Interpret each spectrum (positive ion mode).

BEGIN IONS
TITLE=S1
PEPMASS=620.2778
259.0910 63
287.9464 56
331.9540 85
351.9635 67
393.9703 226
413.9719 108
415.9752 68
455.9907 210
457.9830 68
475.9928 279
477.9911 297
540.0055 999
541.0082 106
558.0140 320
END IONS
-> Best ion formula, uncertain: C25H42N5O13+. This scan alone may not settle the call. Much of the strong signal is not assigned to this ion. Observed at 83 s.

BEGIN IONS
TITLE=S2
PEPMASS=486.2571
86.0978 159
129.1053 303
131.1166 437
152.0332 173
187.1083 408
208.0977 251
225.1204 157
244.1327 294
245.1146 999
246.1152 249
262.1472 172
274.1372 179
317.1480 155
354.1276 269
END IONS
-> Best ion formula, uncertain: C21H36N5O8+. This scan alone may not settle the call. Observed at 90 s.
Fragment ions: 354.1276 = C15H20N3O7+; 317.1480 = C14H23NO7+•; 274.1372 = C6H20N5O7+; 262.1472 = C18H18N2+•; 245.1146 = C10H17N2O5+; 244.1327 = C15H18NO2+; 208.0977 = C11H14NO3+; 187.1083 = C8H15N2O3+

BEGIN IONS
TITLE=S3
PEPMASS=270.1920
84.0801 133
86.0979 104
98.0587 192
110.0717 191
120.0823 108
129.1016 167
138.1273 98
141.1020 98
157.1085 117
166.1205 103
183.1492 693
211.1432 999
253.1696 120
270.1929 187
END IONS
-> Best ion formula, uncertain: C12H24N5O2+. Observed at 92 s.
Structure candidates for C12H23N5O2 [M+H]+, most likely first: cyclo(L-Leu-Arg), CC(C)CC1NC(=O)C(CCCNC(=N)N)NC1=O (38%); CCC(C)C1NC(=O)C(CCCNC(=N)N)NC1=O (in silico) (4%); not listed (58%)
Fragment ions: 270.1929 = C12H24N5O2+ precursor; 211.1432 = C11H19N2O2+ (CH5N3 lost); 183.1492 = C10H19N2O+ (C2H5N3O lost); 166.1205 = C8H14N4+•; 157.1085 = C6H13N4O+; 141.1020 = C7H13N2O+; 138.1273 = C9H16N+; 129.1016 = C6H13N2O+; 110.0717 = C5H8N3+; 84.0801 = C5H10N+

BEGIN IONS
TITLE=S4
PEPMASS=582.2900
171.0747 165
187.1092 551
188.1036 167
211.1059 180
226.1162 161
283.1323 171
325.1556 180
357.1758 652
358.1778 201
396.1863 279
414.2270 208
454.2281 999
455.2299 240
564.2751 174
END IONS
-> C25H40N7O9+; most likely C25H39N7O9 as [M+H]+. No structure assigned. This scan alone may not settle the call. Observed at 91 s.
Structure candidates for C25H39N7O9 [M+H]+, most likely first: CC(N)C(=O)NCC(=O)N1CCCC1C(=O)N1CC(O)CC1C(=O)NCC(=O)N1CCCC1C(=O)NC(C)C(=O)O (in silico) (10%); not listed (90%)
Fragment ions: 564.2751 = C25H38N7O8+ (H2O lost); 396.1863 = C17H26N5O6+; 357.1758 = C15H25N4O6+; 325.1556 = C19H21N2O3+; 283.1323 = C18H19O3+; 188.1036 = C7H14N3O3+; 171.0747 = C5H9N5O2+•

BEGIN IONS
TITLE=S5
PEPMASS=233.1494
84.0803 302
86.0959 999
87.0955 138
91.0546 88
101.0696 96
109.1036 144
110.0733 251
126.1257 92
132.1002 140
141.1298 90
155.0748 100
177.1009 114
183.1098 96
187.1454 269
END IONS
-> C10H21N2O4+; most likely C10H20N2O4 as [M+H]+. No structure assigned. Likely class: Carboxylic acids and derivatives. Observed at 65 s.
Fragment ions: 91.0546 = C7H7+; 86.0959 = C5H12N+; 84.0803 = C5H10N+

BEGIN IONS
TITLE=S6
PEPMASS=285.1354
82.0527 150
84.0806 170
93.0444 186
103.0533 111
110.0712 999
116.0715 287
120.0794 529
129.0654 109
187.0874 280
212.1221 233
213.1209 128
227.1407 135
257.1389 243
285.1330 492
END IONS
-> Best ion formula, uncertain: C15H17N4O2+. Observed at 103 s.
Structure candidates for C15H16N4O2 [M+H]+, most likely first: CYCLO(-HIS-PHE), O=C1NC(Cc2cnc[nH]2)C(=O)NC1Cc1ccccc1 (38%); not listed (62%)
Fragment ions: 285.1330 = C15H17N4O2+ precursor; 257.1389 = C14H17N4O+ (CO lost); 227.1407 = C14H17N3+•; 187.0874 = C11H11N2O+ (C4H6N2O lost); 129.0654 = C5H9N2O2+; 116.0715 = C5H10NO2+; 110.0712 = C5H8N3+; 103.0533 = C8H7+; 93.0444 = C5H5N2+; 84.0806 = C5H10N+

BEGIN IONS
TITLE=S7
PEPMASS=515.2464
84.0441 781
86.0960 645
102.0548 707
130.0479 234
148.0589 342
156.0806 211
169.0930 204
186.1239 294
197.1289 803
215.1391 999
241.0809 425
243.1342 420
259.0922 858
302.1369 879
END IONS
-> Best ion formula, uncertain: C21H35N6O9+. Observed at 97 s.
Fragment ions: 241.0809 = C10H13N2O5+; 215.1391 = C10H19N2O3+; 197.1289 = C10H17N2O2+; 186.1239 = C8H16N3O2+; 156.0806 = C11H10N+; 102.0548 = C4H8NO2+; 86.0960 = C5H12N+; 84.0441 = C4H6NO+

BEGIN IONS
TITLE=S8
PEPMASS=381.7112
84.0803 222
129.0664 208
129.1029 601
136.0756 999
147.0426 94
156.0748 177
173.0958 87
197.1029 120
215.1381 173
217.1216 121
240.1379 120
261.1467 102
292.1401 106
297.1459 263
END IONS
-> By mass alone: 129.1029 C6H13N2O+, 84.0803 C5H10N+. Commonly read as 84.0803 (lysine or pipecolate immonium), though other structures fit. Observed at 81 s.

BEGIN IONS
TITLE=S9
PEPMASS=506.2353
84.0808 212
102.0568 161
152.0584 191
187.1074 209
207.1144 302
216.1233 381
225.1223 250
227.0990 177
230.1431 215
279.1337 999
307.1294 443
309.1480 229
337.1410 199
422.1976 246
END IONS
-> C21H36N3O11+; most likely C21H35N3O11 as [M+H]+. No structure assigned. Observed at 76 s.
Structure candidates for C21H35N3O11 [M+H]+, most likely first: CC(C)C(NCC(=O)C(O)C(O)C(O)CO)C(=O)NC(CCC(=O)O)C(=O)N1CCCC1C(=O)O (in silico) (13%); not listed (87%)
Fragment ions: 309.1480 = C20H21O3+; 279.1337 = C14H19N2O4+; 225.1223 = C11H17N2O3+; 216.1233 = C10H18NO4+; 187.1074 = C8H15N2O3+; 152.0584 = C7H8N2O2+•; 84.0808 = C5H10N+

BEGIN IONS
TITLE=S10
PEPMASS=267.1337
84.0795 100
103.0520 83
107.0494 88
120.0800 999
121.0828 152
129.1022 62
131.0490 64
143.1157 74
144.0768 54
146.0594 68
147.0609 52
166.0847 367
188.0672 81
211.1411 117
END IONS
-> C13H19N2O4+; most likely C13H18N2O4 as [M+H]+. No structure assigned. Likely class: Carboxylic acids and derivatives. Observed at 112 s.
Structure candidates for C13H18N2O4 [M+H]+, most likely first: H-Thr-Phe-OH, CC(O)C(N)C(=O)NC(Cc1ccccc1)C(=O)O (14%); 2-(2-hydroxypropylcarbamoylamino)-3-phenylpropanoic acid, CC(O)CNC(=O)NC(Cc1ccccc1)C(=O)O (3%); not listed (83%)
Fragment ions: 146.0594 = C9H8NO+; 131.0490 = C9H7O+; 129.1022 = C6H13N2O+; 120.0800 = C8H10N+; 107.0494 = C7H7O+

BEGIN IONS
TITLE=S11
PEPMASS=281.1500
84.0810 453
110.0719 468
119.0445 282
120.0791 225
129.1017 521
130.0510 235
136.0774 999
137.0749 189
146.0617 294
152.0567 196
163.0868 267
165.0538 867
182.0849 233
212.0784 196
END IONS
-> Composition C14H21N2O4+; not identified further. This scan alone may not settle the call. Observed at 76 s.

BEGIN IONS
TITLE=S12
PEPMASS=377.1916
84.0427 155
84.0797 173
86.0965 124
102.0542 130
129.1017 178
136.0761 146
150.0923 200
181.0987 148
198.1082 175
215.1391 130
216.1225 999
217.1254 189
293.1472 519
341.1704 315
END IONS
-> Best ion formula, uncertain: C16H29N2O8+. Likely class: Carboxylic acids and derivatives. Observed at 89 s.
Structure candidates for C16H28N2O8 [M+H]+, most likely first: O=C(O)CCN(CCCCN(CCC(=O)O)CCC(=O)O)CCC(=O)O (38%); CCOC(=O)CN(CCN(CC(=O)OCC)CC(=O)OCC)CC(=O)O (8%); CCC(=O)OCCN(CCC(=O)O)CCN(CCC(=O)O)CCC(=O)O (4%); not listed (50%)
Fragment ions: 341.1704 = C16H25N2O6+ (2 H2O lost); 216.1225 = C10H18NO4+; 215.1391 = C10H19N2O3+; 136.0761 = C8H10NO+; 129.1017 = C6H13N2O+; 102.0542 = C4H8NO2+; 86.0965 = C5H12N+

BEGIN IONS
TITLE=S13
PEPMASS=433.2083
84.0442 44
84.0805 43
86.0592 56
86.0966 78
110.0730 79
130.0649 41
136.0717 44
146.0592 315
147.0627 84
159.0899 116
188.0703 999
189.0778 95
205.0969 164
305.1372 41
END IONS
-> C21H29N4O6+; most likely C21H28N4O6 as [M+H]+. No structure assigned. This scan alone may not settle the call. Observed at 120 s.
Fragment ions: 305.1372 = C17H21O5+; 205.0969 = C11H13N2O2+; 189.0778 = C9H9N4O+; 188.0703 = C11H10NO2+; 146.0592 = C9H8NO+; 136.0717 = C3H10N3O3+; 130.0649 = C9H8N+; 86.0966 = C5H12N+; 86.0592 = C4H8NO+; 84.0805 = C5H10N+; 84.0442 = C4H6NO+

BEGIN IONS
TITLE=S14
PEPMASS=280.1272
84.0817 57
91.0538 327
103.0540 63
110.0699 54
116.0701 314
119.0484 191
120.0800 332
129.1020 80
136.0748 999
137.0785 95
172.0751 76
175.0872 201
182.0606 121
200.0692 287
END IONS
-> By mass alone: 120.0800 C8H10N+, 116.0701 C5H10NO2+, 103.0540 C8H7+, 91.0538 C7H7+, 84.0817 C5H10N+. Commonly read as 120.0800 (phenylalanine immonium), 91.0538 (benzyl or tropylium), though other structures fit. Observed at 97 s.

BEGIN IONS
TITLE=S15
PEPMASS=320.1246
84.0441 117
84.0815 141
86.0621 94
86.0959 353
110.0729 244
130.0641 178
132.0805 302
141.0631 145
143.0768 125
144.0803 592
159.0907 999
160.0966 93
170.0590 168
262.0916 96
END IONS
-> [M+H]+ of C15H17N3O5; probably Tryptophyl-Aspartate, NC(Cc1c[nH]c2ccccc12)C(=O)NC(CC(=O)O)C(=O)O or a near isomer. Likely class: Carboxylic acids and derivatives. Observed at 91 s.
Structure candidates for C15H17N3O5 [M+H]+, most likely first: Tryptophyl-Aspartate, NC(Cc1c[nH]c2ccccc12)C(=O)NC(CC(=O)O)C(=O)O (71%); not listed (29%)
Fragment ions: 170.0590 = C11H8NO+; 159.0907 = C10H11N2+; 144.0803 = C10H10N+; 132.0805 = C9H10N+; 86.0959 = C5H12N+; 84.0815 = C5H10N+; 84.0441 = C4H6NO+

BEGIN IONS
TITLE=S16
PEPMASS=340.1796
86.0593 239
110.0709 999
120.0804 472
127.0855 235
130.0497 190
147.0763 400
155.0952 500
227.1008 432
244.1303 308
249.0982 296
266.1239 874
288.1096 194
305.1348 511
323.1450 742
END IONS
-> By mass alone: 130.0497 C5H8NO3+, 120.0804 C8H10N+, 110.0709 C5H8N3+, 86.0593 C4H8NO+. Commonly read as 120.0804 (phenylalanine immonium), 110.0709 (histidine immonium), though other structures fit. Observed at 119 s.

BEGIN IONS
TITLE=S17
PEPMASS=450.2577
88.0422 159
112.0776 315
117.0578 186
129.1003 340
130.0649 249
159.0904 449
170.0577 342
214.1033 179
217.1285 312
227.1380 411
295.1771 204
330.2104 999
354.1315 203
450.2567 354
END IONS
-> By mass alone: 130.0649 C9H8N+. Commonly read as 130.0649 (indole methylene), though other structures fit. Observed at 98 s.

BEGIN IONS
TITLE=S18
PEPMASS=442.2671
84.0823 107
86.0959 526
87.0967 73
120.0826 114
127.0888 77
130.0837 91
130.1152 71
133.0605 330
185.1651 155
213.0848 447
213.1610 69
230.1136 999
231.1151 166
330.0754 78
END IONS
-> Best ion formula, uncertain: C20H36N5O6+. Observed at 113 s.
Fragment ions: 230.1136 = C9H16N3O4+; 213.1610 = C11H21N2O2+; 213.0848 = C7H11N5O3+•; 185.1651 = C10H21N2O+; 133.0605 = C4H9N2O3+; 86.0959 = C5H12N+

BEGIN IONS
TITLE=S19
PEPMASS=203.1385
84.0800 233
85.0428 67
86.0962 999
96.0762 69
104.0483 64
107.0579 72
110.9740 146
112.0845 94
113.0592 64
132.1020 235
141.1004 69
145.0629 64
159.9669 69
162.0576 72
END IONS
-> C9H19N2O3+; most likely C9H18N2O3 as [M+H]+. No structure assigned. Likely class: Carboxylic acids and derivatives. Observed at 63 s.
Structure candidates for C9H18N2O3 [M+H]+, most likely first: Ala-Ile, CCC(C)C(NC(=O)C(C)N)C(=O)O (22%); Leu-ala, CC(C)CC(N)C(=O)NC(C)C(=O)O (3%); not listed (75%)
Fragment ions: 132.1020 = C6H14NO2+ (C3H5NO lost); 113.0592 = C6H9O2+ (C3H10N2O lost); 86.0962 = C5H12N+; 84.0800 = C5H10N+

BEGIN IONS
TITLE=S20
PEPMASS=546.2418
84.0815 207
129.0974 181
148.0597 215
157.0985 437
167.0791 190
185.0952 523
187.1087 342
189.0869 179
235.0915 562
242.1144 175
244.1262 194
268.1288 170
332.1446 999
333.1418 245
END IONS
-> Best ion formula, uncertain: C22H36N5O11+. Observed at 89 s.
Fragment ions: 332.1446 = C13H22N3O7+; 268.1288 = C12H18N3O4+; 244.1262 = C5H18N5O6+; 242.1144 = C10H16N3O4+; 235.0915 = C8H15N2O6+; 189.0869 = C7H13N2O4+; 187.1087 = C8H15N2O3+; 185.0952 = C13H13O+; 148.0597 = C5H10NO4+; 84.0815 = C5H10N+

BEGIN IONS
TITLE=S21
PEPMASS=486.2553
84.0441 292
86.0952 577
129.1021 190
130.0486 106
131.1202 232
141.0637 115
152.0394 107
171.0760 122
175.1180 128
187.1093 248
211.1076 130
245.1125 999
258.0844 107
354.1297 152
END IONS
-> Best ion formula, uncertain: C21H36N5O8+. This scan alone may not settle the call. Observed at 89 s.
Fragment ions: 354.1297 = C15H20N3O7+; 245.1125 = C10H17N2O5+; 211.1076 = C10H15N2O3+; 187.1093 = C11H13N3+•; 175.1180 = C6H15N4O2+; 171.0760 = C7H11N2O3+; 129.1021 = C6H13N2O+; 84.0441 = C4H6NO+

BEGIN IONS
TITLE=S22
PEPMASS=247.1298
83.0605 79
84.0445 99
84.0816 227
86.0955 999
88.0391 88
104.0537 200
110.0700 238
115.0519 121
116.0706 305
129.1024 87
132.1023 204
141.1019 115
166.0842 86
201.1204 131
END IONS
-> C10H19N2O5+; most likely C10H18N2O5 as [M+H]+. No structure assigned. Likely class: Carboxylic acids and derivatives. Observed at 86 s.
Structure candidates for C10H18N2O5 [M+H]+, most likely first: aspartylleucine, CC(C)CC(NC(=O)C(N)CC(=O)O)C(=O)O (15%); Asp-Ile, CCC(C)C(NC(=O)C(N)CC(=O)O)C(=O)O (5%); Leu-Asp, CC(C)CC(N)C(=O)NC(CC(=O)O)C(=O)O (5%); not listed (75%)
Fragment ions: 141.1019 = C7H13N2O+; 132.1023 = C6H14NO2+; 129.1024 = C6H13N2O+; 116.0706 = C5H10NO2+; 88.0391 = C3H6NO2+; 86.0955 = C5H12N+; 84.0816 = C5H10N+; 84.0445 = C4H6NO+; 83.0605 = C4H7N2+

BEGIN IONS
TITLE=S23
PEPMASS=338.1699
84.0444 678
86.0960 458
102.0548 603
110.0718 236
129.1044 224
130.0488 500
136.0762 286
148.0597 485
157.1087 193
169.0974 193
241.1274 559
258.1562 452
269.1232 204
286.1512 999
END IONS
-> Best ion formula, uncertain: C16H24N3O5+. This spectrum alone may not be enough to confirm it. Observed at 69 s.
Fragment ions: 286.1512 = C13H22N2O5+•; 169.0974 = C8H13N2O2+; 148.0597 = C5H10NO4+; 136.0762 = C8H10NO+; 110.0718 = C5H8N3+; 102.0548 = C4H8NO2+; 86.0960 = C5H12N+; 84.0444 = C4H6NO+

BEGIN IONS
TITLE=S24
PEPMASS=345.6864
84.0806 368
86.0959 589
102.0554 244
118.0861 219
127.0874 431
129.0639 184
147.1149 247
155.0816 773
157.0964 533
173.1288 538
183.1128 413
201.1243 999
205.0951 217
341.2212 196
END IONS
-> By mass alone: 127.0874 C6H11N2O+, 118.0861 C5H12NO2+, 102.0554 C4H8NO2+, 86.0959 C5H12N+, 84.0806 C5H10N+. Commonly read as 86.0959 (leucine or isoleucine immonium), 84.0806 (lysine or pipecolate immonium), though other structures fit. Observed at 114 s.

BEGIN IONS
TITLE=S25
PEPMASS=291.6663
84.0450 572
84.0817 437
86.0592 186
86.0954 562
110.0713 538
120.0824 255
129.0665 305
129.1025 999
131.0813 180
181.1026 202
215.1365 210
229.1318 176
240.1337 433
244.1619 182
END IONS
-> By mass alone: 86.0592 C4H8NO+, 84.0817 C5H10N+, 84.0450 C4H6NO+. Commonly read as 84.0817 (lysine or pipecolate immonium), 84.0450 (glutamate or glutamine fragment), though other structures fit. Observed at 103 s.

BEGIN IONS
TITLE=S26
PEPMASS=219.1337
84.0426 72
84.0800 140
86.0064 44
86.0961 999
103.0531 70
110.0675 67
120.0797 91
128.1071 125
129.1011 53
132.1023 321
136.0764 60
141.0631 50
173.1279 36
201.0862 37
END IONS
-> C9H19N2O4+; most likely C9H18N2O4 as [M+H]+. No structure assigned. Likely class: Carboxylic acids and derivatives. Observed at 60 s.
Fragment ions: 136.0764 = C8H10NO+ (CH9NO3 lost); 132.1023 = C6H14NO2+ (C3H5NO2 lost); 128.1071 = C7H14NO+ (C2H5NO3 lost); 86.0961 = C5H12N+; 84.0800 = C5H10N+

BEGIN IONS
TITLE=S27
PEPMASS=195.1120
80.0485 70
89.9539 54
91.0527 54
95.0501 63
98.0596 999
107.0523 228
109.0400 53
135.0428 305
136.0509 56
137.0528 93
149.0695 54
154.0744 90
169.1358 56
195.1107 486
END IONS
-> Composition C10H15N2O2+; not identified further. This scan alone may not settle the call. Observed at 119 s.
Fragment ions: 195.1107 = C10H15N2O2+ precursor; 109.0400 = C5H5N2O+ (C5H10O lost); 98.0596 = C5H8NO+ (C5H7NO lost); 95.0501 = C6H7O+; 80.0485 = C5H6N+

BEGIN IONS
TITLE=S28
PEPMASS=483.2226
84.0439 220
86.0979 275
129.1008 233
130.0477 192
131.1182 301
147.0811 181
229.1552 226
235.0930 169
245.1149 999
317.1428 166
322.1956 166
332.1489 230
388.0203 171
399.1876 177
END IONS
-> By mass alone: 131.1182 C6H15N2O+, 84.0439 C4H6NO+. Commonly read as 84.0439 (glutamate or glutamine fragment), though other structures fit. Observed at 95 s.

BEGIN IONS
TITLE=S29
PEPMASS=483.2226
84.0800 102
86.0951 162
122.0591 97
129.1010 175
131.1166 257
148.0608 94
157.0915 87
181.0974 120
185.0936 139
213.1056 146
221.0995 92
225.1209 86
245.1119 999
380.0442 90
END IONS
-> By mass alone: 84.0800 C5H10N+. Observed at 94 s.

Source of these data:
Mass spectrometer: maXis
Study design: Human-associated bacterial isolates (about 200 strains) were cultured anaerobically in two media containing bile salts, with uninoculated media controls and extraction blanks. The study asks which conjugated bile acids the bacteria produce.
Run details: run type: medium control; method: polar C18 reverse phase, positive ESI, maXis Q-ToF; medium: reinforced clostridial medium with bile salts; strain: Bifidobacterium longum subsp. longum 1_6B; time: 72 h anaerobic incubation; extract: methanol
Data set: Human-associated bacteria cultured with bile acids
